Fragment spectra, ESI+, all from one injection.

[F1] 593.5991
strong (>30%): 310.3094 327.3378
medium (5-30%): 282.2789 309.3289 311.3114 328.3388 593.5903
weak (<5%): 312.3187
[M+H]+ of C38H76N2O2; probably CCCCCCCCCCCCCCCCCC(=O)NCCNC(=O)CCCCCCCCCCCCCCCCC or a near isomer. Likely class: Fatty Acyls. Observed at 11.8 min.
Peak assignments: m/z 282.2789 C18H36NO+ | m/z 310.3094 C20H40NO+ | m/z 327.3378 C20H43N2O+
Structure candidates for C38H76N2O2 [M+H]+, most likely first: 0.75 CCCCCCCCCCCCCCCCCC(=O)NCCNC(=O)CCCCCCCCCCCCCCCCC | 0.25 other

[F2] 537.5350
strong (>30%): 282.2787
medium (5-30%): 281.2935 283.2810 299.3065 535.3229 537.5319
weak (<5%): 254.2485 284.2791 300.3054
[M+H]+ of C34H68N2O2; a weak lead is N-[2-(hexadecanoylamino)ethyl]hexadecanamide, CCCCCCCCCCCCCCCC(=O)NCCNC(=O)CCCCCCCCCCCCCCC or something close to it. Likely class: Fatty Acyls. Observed at 11.9 min.
Peak assignments: m/z 281.2935 C18H37N2+ | m/z 282.2787 C18H36NO+ | m/z 299.3065 C18H39N2O+ | m/z 537.5319 C34H69N2O2+ precursor
Structure candidates for C34H68N2O2 [M+H]+, most likely first: 0.68 N-[2-(hexadecanoylamino)ethyl]hexadecanamide, CCCCCCCCCCCCCCCC(=O)NCCNC(=O)CCCCCCCCCCCCCCC | 0.32 other

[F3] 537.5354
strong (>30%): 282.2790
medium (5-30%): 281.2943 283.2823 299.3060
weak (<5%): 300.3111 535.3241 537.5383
[M+H]+ of C34H68N2O2; a weak lead is N-[2-(hexadecanoylamino)ethyl]hexadecanamide, CCCCCCCCCCCCCCCC(=O)NCCNC(=O)CCCCCCCCCCCCCCC or something close to it. Likely class: Fatty Acyls. Observed at 11.9 min.
Peak assignments: m/z 281.2943 C18H37N2+ | m/z 282.2790 C18H36NO+ | m/z 299.3060 C18H39N2O+ | m/z 537.5383 C34H69N2O2+ precursor
Structure candidates for C34H68N2O2 [M+H]+, most likely first: 0.68 N-[2-(hexadecanoylamino)ethyl]hexadecanamide, CCCCCCCCCCCCCCCC(=O)NCCNC(=O)CCCCCCCCCCCCCCC | 0.32 other

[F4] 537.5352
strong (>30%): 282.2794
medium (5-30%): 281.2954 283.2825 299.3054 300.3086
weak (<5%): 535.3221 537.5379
[M+H]+ of C34H68N2O2; a weak lead is N-[2-(hexadecanoylamino)ethyl]hexadecanamide, CCCCCCCCCCCCCCCC(=O)NCCNC(=O)CCCCCCCCCCCCCCC or something close to it. Likely class: Fatty Acyls. Observed at 12.0 min.
Peak assignments: m/z 281.2954 C18H37N2+ | m/z 282.2794 C18H36NO+ | m/z 299.3054 C18H39N2O+ | m/z 537.5379 C34H69N2O2+ precursor
Structure candidates for C34H68N2O2 [M+H]+, most likely first: 0.68 N-[2-(hexadecanoylamino)ethyl]hexadecanamide, CCCCCCCCCCCCCCCC(=O)NCCNC(=O)CCCCCCCCCCCCCCC | 0.32 other

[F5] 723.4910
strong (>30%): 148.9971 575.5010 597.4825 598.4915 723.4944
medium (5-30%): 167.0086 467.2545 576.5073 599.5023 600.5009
[M+Na]+ of C39H73O8P; a weak lead is CCCCCC=CCC=CCCCCCCCC(=O)OCC(COP(=O)(O)OCC)OC(=O)CCCCCCCCCCCCCCC or something close to it. Likely class: Glycerophospholipids. Observed at 12.5 min.
Peak assignments: m/z 148.9971 C2H7NaO4P+ | m/z 167.0086 C2H9NaO5P+ | m/z 467.2545 C23H41NaO6P+ | m/z 598.4915 C37H67NaO4+• | m/z 599.5023 C37H68NaO4+ | m/z 723.4944 C39H73NaO8P+ precursor
Structure candidates for C39H73O8P [M+Na]+, most likely first: 0.30 1-palmitoyl-2-linoleoyl-glycero-3-phosphoethanol, CCCCCC=CCC=CCCCCCCCC(=O)OC(COC(=O)CCCCCCCCCCCCCCC)COP(=O)(O)OCC | 0.20 CCCCCC=CCC=CCCCCCCCC(=O)OCC(COP(=O)(O)OCC)OC(=O)CCCCCCCCCCCCCCC | 0.04 CCCCCC=CCC=CCCCCCCCC(=O)OC(COC(=O)C(C)CCCCCCCCCCCCC)COP(=O)(O)OCC | 0.46 other

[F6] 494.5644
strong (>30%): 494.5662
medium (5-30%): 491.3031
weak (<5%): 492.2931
Ion formula probably C34H72N+. This scan alone may not settle the call. Observed at 12.5 min.

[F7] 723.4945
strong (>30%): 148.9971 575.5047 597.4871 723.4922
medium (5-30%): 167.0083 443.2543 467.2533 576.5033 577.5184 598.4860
[M+Na]+ of C39H73O8P; a weak lead is CCCCCC=CCC=CCCCCCCCC(=O)OCC(COP(=O)(O)OCC)OC(=O)CCCCCCCCCCCCCCC or something close to it. Likely class: Glycerophospholipids. Observed at 12.6 min.
Peak assignments: m/z 148.9971 C2H7NaO4P+ | m/z 167.0083 C2H9NaO5P+ | m/z 467.2533 C23H41NaO6P+ | m/z 723.4922 C39H73NaO8P+ precursor
Structure candidates for C39H73O8P [M+Na]+, most likely first: 0.30 1-palmitoyl-2-linoleoyl-glycero-3-phosphoethanol, CCCCCC=CCC=CCCCCCCCC(=O)OC(COC(=O)CCCCCCCCCCCCCCC)COP(=O)(O)OCC | 0.20 CCCCCC=CCC=CCCCCCCCC(=O)OCC(COP(=O)(O)OCC)OC(=O)CCCCCCCCCCCCCCC | 0.04 CCCCCC=CCC=CCCCCCCCC(=O)OC(COC(=O)C(C)CCCCCCCCCCCCC)COP(=O)(O)OCC | 0.46 other

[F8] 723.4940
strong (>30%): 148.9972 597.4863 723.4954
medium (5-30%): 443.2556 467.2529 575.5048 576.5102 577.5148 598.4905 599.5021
[M+Na]+ of C39H73O8P; a weak lead is CCCCCC=CCC=CCCCCCCCC(=O)OCC(COP(=O)(O)OCC)OC(=O)CCCCCCCCCCCCCCC or something close to it. Likely class: Glycerophospholipids. Observed at 12.7 min.
Peak assignments: m/z 148.9972 C2H7NaO4P+ | m/z 467.2529 C23H41NaO6P+ | m/z 577.5148 C35H70NaO4+ | m/z 598.4905 C37H67NaO4+• | m/z 599.5021 C37H68NaO4+ | m/z 723.4954 C39H73NaO8P+ precursor
Structure candidates for C39H73O8P [M+Na]+, most likely first: 0.30 1-palmitoyl-2-linoleoyl-glycero-3-phosphoethanol, CCCCCC=CCC=CCCCCCCCC(=O)OC(COC(=O)CCCCCCCCCCCCCCC)COP(=O)(O)OCC | 0.20 CCCCCC=CCC=CCCCCCCCC(=O)OCC(COP(=O)(O)OCC)OC(=O)CCCCCCCCCCCCCCC | 0.04 CCCCCC=CCC=CCCCCCCCC(=O)OC(COC(=O)C(C)CCCCCCCCCCCCC)COP(=O)(O)OCC | 0.46 other

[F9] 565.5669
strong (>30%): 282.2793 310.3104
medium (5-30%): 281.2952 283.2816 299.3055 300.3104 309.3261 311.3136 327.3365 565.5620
[M+H]+ of C36H72N2O2; a weak lead is N-[2-(hexadecanoylamino)ethyl]octadecanamide, CCCCCCCCCCCCCCCCCC(=O)NCCNC(=O)CCCCCCCCCCCCCCC or something close to it. Likely class: Fatty Acyls. Observed at 13.1 min.
Peak assignments: m/z 281.2952 C18H37N2+ | m/z 282.2793 C18H36NO+ | m/z 299.3055 C18H39N2O+ | m/z 309.3261 C20H41N2+ | m/z 310.3104 C20H40NO+ | m/z 327.3365 C20H43N2O+ | m/z 565.5620 C36H73N2O2+ precursor
Structure candidates for C36H72N2O2 [M+H]+, most likely first: 0.58 N-[2-(hexadecanoylamino)ethyl]octadecanamide, CCCCCCCCCCCCCCCCCC(=O)NCCNC(=O)CCCCCCCCCCCCCCC | 0.42 other

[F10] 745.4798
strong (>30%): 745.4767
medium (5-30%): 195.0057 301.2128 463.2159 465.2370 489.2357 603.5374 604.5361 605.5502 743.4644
A weak lead: PA 38:5, C41H71O8P, [M+Na]+. Observed at 13.1 min.
Peak assignments: m/z 301.2128 C18H30NaO2+ | m/z 489.2357 C25H39NaO6P+ | m/z 603.5374 C39H71O4+ | m/z 745.4767 C41H71NaO8P+ precursor

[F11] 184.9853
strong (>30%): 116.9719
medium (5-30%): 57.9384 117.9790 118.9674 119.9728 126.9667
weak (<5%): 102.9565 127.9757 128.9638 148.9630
Likely inorganic or metal-containing ion. Observed at 13.2 min.

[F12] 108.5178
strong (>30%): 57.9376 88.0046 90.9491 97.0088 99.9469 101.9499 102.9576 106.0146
Likely inorganic or metal-containing ion. This scan alone may not settle the call. Observed at 13.2 min.

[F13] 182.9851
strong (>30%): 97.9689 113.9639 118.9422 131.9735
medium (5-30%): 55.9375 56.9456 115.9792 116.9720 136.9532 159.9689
Likely inorganic or metal-containing ion. Observed at 13.4 min.

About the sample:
MS platform: maXis
Run type: blank
Method: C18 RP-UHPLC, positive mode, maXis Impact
Dataset: GFOP - Food - Plate12 fruit vegetable
